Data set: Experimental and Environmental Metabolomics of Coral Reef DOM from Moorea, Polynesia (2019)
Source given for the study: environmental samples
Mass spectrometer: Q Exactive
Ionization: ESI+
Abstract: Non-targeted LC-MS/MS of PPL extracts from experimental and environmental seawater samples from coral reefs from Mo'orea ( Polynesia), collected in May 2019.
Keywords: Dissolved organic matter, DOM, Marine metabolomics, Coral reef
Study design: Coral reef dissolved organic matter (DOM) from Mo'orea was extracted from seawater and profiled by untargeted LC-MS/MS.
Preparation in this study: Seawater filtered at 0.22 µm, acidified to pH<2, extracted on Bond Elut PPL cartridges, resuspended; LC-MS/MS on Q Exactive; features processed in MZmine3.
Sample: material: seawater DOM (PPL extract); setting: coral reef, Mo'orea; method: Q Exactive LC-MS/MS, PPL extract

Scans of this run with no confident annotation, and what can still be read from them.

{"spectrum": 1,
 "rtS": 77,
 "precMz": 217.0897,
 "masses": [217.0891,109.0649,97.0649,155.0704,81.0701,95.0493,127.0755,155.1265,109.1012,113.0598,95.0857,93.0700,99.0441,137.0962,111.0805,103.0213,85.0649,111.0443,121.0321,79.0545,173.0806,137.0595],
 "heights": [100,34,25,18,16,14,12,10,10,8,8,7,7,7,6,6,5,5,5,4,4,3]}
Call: Formula candidates: C10H17O3S+ (92% of fragment height). Under C10H17O3S+: peaks explained: 155.0704 C8H11O3+, 137.0962 C9H13O+, 137.0595 C8H9O2+, 127.0755 C7H11O2+, 121.0321 C4H9O2S+, 113.0598 C6H9O2+, 111.0805 C7H11O+, 111.0443 C6H7O2+, 109.1012 C8H13+, 109.0649 C7H9O+, 103.0213 C4H7OS+, 99.0441 C5H7O2+, 97.0649 C6H9O+, 95.0857 C7H11+, 95.0493 C6H7O+, 93.0700 C7H9+, 85.0649 C5H9O+, 81.0701 C6H9+, 79.0545 C6H7+. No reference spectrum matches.

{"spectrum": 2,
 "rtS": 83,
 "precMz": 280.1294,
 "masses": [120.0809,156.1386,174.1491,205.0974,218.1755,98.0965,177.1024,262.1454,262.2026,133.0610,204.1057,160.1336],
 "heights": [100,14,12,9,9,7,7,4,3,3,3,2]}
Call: Likely Phe-Gly-Gly, NC(Cc1ccccc1)C(=O)NCC(=O)NCC(=O)O or a close isomer (C13H17N3O4, [M+H]+). Likely class: Polypeptides.
Fragment ions: 98.0965 C6H12N+; 120.0809 C8H10N+; 177.1024 C10H13N2O+; 205.0974 C11H13N2O2+
Possible structures for C13H17N3O4 [M+H]+ (probability): Phe-Gly-Gly, NC(Cc1ccccc1)C(=O)NCC(=O)NCC(=O)O: 72%; something else: 28%

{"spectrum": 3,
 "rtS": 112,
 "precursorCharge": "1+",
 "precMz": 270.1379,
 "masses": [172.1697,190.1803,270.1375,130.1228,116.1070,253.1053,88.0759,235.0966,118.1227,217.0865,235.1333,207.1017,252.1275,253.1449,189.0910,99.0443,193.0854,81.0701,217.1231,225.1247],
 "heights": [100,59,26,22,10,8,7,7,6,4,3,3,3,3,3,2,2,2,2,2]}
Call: Losses from the precursor: SO3 to 190.1803. Low-mass fragments fit 172.1697 C10H22NO+, 130.1228 C7H16NO+, 118.1227 C6H16NO+, 116.1070 C6H14NO+, 88.0759 C4H10NO+. No confident formula. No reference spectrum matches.

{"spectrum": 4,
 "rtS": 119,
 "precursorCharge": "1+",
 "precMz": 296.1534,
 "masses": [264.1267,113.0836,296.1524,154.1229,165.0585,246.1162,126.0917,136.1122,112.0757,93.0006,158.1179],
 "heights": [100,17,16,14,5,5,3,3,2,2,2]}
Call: Losses from the precursor: CH4O to 264.1267. Formula candidates: C12H26NO5S+ (91% of fragment height). If right, neutral C12H25NO5S, [M+H]+. Under C12H26NO5S+: main product ions: 264.1267 C11H22NO4S+, 246.1162 C11H20NO3S+, 165.0585 C6H13O3S+, 154.1229 C9H16NO+. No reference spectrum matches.

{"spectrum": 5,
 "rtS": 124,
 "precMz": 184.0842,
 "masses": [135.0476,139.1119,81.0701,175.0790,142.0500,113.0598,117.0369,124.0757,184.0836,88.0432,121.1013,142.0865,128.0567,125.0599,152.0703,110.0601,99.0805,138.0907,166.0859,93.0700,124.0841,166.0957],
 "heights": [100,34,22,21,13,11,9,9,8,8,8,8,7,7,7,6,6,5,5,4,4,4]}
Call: Low-mass fragments fit 152.0703 C8H10NO2+, 142.0865 C7H12NO2+, 142.0500 C6H8NO3+, 125.0599 C7H9O2+, 124.0757 C7H10NO+, 121.1013 C9H13+, 113.0598 C6H9O2+, 110.0601 C6H8NO+, 81.0701 C6H9+. No confident formula. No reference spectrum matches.

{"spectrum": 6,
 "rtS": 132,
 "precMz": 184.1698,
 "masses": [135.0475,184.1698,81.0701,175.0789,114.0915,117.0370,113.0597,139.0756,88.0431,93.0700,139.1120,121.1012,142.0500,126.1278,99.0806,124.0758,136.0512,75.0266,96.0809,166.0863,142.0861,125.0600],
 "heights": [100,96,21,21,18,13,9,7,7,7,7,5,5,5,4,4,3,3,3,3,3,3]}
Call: The ion is C11H22NO+.

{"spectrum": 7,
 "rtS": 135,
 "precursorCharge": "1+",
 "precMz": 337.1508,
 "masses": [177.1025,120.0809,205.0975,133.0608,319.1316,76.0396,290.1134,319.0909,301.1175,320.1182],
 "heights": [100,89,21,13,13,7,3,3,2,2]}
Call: [M+H]+ of C15H20N4O5; a weak lead is NCC(=O)NC(Cc1ccccc1)C(=O)NCC(=O)NCC(=O)O or something close to it.
Fragment ions: 76.0396 C2H6NO2+; 120.0809 C8H10N+; 133.0608 C4H9N2O3+; 177.1025 C10H13N2O+; 205.0975 C11H13N2O2+
Possible structures for C15H20N4O5 [M+H]+ (probability): NCC(=O)NC(Cc1ccccc1)C(=O)NCC(=O)NCC(=O)O: 67%; something else: 33%

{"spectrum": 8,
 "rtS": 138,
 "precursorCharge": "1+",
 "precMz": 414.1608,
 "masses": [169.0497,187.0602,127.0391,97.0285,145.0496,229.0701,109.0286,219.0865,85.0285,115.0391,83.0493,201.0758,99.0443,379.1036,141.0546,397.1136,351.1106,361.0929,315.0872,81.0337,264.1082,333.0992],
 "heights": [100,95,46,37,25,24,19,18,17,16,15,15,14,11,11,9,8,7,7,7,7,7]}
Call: Tentative composition C15H28NO12+.
Fragment ions: 81.0337 C5H5O+; 83.0493 C5H7O+; 85.0285 C4H5O2+; 97.0285 C5H5O2+; 99.0443 C5H7O2+; 109.0286 C6H5O2+; 115.0391 C5H7O3+; 127.0391 C6H7O3+; 141.0546 C7H9O3+; 145.0496 C6H9O4+; 169.0497 C8H9O4+; 187.0602 C8H11O5+; 201.0758 C9H13O5+; 219.0865 C9H15O6+; 264.1082 C10H18NO7+

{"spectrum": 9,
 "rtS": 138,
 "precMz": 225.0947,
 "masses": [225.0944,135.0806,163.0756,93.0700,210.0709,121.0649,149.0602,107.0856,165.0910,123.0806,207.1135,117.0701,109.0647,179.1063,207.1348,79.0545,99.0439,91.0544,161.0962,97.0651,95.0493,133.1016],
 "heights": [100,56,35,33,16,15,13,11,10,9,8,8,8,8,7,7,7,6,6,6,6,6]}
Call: Tentative composition C12H17O2S+.
Fragment ions: 79.0545 C6H7+; 91.0544 C7H7+; 93.0700 C7H9+; 95.0493 C6H7O+; 97.0651 C6H9O+; 99.0439 C5H7O2+; 107.0856 C8H11+; 109.0647 C7H9O+; 117.0701 C9H9+; 121.0649 C8H9O+; 123.0806 C8H11O+; 133.1016 C10H13+; 135.0806 C9H11O+; 149.0602 C9H9O2+; 161.0962 C11H13O+; 163.0756 C10H11O2+; 165.0910 C10H13O2+; 179.1063 C11H15O2+; 210.0709 C11H14O2S+•; 225.0944 C12H17O2S+ precursor

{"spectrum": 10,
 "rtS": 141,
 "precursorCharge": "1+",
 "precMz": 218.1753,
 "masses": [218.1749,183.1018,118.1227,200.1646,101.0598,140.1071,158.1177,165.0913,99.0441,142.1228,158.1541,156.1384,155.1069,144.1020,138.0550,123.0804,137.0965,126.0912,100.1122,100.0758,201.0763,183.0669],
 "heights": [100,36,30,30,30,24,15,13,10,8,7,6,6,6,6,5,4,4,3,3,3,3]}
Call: The ion is C11H24NO3+.
Fragment ions: 99.0441 C5H7O2+; 100.0758 C5H10NO+; 100.1122 C6H14N+; 101.0598 C5H9O2+; 118.1227 C6H16NO+; 123.0804 C8H11O+; 137.0965 C9H13O+; 140.1071 C8H14NO+; 142.1228 C8H16NO+; 144.1020 C7H14NO2+; 155.1069 C9H15O2+; 156.1384 C9H18NO+; 158.1177 C8H16NO2+; 158.1541 C9H20NO+; 200.1646 C11H22NO2+; 218.1749 C11H24NO3+ precursor

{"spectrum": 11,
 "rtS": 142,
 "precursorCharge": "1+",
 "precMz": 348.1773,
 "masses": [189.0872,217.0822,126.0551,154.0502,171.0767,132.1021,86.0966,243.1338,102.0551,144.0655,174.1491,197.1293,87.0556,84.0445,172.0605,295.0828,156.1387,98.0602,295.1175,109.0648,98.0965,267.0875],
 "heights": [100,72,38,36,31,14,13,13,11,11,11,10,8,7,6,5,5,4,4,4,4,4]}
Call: Low-mass fragments fit 174.1491 C9H20NO2+, 172.0605 C7H10NO4+, 171.0767 C7H11N2O3+, 154.0502 C7H8NO3+, 144.0655 C6H10NO3+, 132.1021 C6H14NO2+, 126.0551 C6H8NO2+, 102.0551 C4H8NO2+, 87.0556 C3H7N2O+, 86.0966 C5H12N+, 84.0445 C4H6NO+. No confident formula. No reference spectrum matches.

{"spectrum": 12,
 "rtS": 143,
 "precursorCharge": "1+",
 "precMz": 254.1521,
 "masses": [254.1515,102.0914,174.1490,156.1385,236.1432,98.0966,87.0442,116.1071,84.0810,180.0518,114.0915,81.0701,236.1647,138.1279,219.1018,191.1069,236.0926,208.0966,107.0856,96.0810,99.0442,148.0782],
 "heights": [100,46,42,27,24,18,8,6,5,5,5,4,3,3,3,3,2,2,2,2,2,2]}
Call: Formula candidates: C10H25NO4P+ (78% of fragment height). If right, neutral C10H24NO4P, [M+H]+. Under C10H25NO4P+: assigned ions: 156.1385 C9H18NO+, 138.1279 C9H16N+, 116.1071 C6H14NO+, 114.0915 C6H12NO+, 107.0856 C8H11+, 102.0914 C5H12NO+, 98.0966 C6H12N+, 96.0810 C6H10N+, 84.0810 C5H10N+, 81.0701 C6H9+. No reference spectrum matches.

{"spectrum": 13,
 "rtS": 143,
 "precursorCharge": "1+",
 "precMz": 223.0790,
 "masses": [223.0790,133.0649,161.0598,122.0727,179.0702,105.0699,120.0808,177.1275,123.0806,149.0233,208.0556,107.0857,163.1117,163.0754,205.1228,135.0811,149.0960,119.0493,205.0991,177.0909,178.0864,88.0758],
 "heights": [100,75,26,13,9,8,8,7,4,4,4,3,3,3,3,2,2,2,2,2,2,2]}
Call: Formula candidates: C12H15O2S+ (70% of fragment height). Under C12H15O2S+: fragment formulas: 163.1117 C11H15O+, 161.0598 C10H9O2+, 133.0649 C9H9O+, 123.0806 C8H11O+, 107.0857 C8H11+, 105.0699 C8H9+. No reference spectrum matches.

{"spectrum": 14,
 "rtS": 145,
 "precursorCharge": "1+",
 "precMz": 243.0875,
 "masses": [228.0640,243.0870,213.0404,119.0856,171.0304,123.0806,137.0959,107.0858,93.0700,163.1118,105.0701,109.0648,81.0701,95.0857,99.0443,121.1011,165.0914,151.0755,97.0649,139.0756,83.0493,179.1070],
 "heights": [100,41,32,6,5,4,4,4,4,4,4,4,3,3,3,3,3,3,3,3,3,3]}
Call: C11H15O6+; most likely C11H14O6 as [M+H]+. No structure assigned.
Fragment ions: 119.0856 C9H11+; 123.0806 C8H11O+; 137.0959 C9H13O+; 213.0404 C9H9O6+; 228.0640 C10H12O6+•; 243.0870 C11H15O6+ precursor

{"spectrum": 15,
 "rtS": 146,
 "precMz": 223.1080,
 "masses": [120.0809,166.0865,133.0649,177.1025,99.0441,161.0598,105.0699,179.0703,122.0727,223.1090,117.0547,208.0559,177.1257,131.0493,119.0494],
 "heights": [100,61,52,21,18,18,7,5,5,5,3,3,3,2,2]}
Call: [M+H]+ of C11H14N2O3; a weak lead is Glycyl-phenylalanine, NCC(=O)NC(Cc1ccccc1)C(=O)O or something close to it.
Fragment ions: 99.0441 C5H7O2+; 105.0699 C8H9+; 120.0809 C8H10N+; 133.0649 C9H9O+; 161.0598 C10H9O2+; 166.0865 C9H12NO2+; 177.1025 C10H13N2O+; 179.0703 C10H11O3+; 223.1090 C11H15N2O3+ precursor
Possible structures for C11H14N2O3 [M+H]+ (probability): Glycyl-phenylalanine, NCC(=O)NC(Cc1ccccc1)C(=O)O: 39%; something else: 61%

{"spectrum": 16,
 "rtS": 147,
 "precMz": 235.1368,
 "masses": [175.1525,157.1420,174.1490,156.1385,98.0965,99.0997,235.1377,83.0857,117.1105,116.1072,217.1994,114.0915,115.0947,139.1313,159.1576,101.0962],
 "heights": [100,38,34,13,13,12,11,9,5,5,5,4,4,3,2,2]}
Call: The ion is C10H20NO5+. What was isolated is the M+1 isotope of that ion.

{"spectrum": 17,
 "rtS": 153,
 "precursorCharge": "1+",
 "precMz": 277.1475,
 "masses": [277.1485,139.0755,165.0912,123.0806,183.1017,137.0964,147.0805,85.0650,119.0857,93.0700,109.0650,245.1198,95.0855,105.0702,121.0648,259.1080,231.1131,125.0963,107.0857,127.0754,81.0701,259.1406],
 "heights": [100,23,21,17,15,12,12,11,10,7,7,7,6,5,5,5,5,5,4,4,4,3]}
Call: Possibly a dimer of the ion at 139.0755. Formula candidates: C13H25O4S+ (88% of fragment height). If right, neutral C13H24O4S, [M+H]+. Under C13H25O4S+: peaks explained: 183.1017 C10H15O3+, 165.0912 C10H13O2+, 147.0805 C10H11O+, 139.0755 C8H11O2+, 137.0964 C9H13O+, 127.0754 C7H11O2+, 125.0963 C8H13O+, 123.0806 C8H11O+, 121.0648 C8H9O+, 119.0857 C9H11+, 109.0650 C7H9O+, 107.0857 C8H11+, 105.0702 C8H9+, 95.0855 C7H11+, 93.0700 C7H9+, 85.0650 C5H9O+, 81.0701 C6H9+. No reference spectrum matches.

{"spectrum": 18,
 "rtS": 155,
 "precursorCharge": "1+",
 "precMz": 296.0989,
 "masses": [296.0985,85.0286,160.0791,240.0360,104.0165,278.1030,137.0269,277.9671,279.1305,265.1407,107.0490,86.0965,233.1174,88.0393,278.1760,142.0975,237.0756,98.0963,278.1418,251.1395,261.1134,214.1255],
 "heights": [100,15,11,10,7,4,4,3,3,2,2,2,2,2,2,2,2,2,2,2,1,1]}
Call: Losses from the precursor: C4H8 to 240.0360. Formula candidates: C11H22NO4S2+ (56% of fragment height). If right, neutral C11H21NO4S2, [M+H]+. Under C11H22NO4S2+: fragments: 240.0360 C7H14NO4S2+, 214.1255 C11H20NOS+, 160.0791 C7H14NOS+, 137.0269 C4H9O3S+, 107.0490 C7H7O+, 104.0165 C3H6NOS+, 98.0963 C6H12N+, 88.0393 C3H6NO2+, 86.0965 C5H12N+, 85.0286 C4H5O2+. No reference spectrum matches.

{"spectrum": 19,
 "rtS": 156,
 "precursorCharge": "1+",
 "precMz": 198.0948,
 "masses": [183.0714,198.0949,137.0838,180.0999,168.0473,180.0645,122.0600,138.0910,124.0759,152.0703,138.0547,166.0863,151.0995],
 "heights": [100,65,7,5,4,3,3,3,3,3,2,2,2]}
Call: C10H16NOS+; most likely C10H15NOS as [M+H]+. No structure assigned.
Fragment ions: 183.0714 C9H13NOS+•; 198.0949 C10H16NOS+ precursor

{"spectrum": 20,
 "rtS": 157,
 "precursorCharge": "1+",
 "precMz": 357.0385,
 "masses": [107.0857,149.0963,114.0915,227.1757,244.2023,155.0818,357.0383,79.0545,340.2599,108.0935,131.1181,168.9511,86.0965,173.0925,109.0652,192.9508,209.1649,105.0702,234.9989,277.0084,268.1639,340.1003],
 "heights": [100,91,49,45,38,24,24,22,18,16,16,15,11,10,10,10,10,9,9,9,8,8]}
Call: Low-mass fragments fit 155.0818 C7H11N2O2+, 149.0963 C10H13O+, 131.1181 C6H15N2O+, 114.0915 C6H12NO+, 109.0652 C7H9O+, 107.0857 C8H11+, 105.0702 C8H9+, 86.0965 C5H12N+, 79.0545 C6H7+. Formula candidates: C13H13N2O8S+ (60% of fragment height). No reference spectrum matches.

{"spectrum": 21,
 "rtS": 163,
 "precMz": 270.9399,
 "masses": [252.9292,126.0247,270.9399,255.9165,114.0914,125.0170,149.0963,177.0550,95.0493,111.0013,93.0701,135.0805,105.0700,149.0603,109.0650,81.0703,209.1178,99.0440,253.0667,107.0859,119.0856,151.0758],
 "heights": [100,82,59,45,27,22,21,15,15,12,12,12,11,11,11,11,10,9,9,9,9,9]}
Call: Losses from the precursor: H2O to 252.9292. No confident formula. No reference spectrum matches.

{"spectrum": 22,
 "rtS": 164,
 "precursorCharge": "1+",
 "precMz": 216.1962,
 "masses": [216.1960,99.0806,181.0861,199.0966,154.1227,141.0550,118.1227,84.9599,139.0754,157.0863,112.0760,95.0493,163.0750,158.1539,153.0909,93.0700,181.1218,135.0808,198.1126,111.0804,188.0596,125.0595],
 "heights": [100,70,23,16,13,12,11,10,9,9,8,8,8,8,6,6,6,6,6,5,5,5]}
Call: Tentative composition C12H26NO2+.
Fragment ions: 93.0700 C7H9+; 95.0493 C6H7O+; 99.0806 C6H11O+; 111.0804 C7H11O+; 112.0760 C6H10NO+; 118.1227 C6H16NO+; 154.1227 C9H16NO+; 158.1539 C9H20NO+; 216.1960 C12H26NO2+ precursor
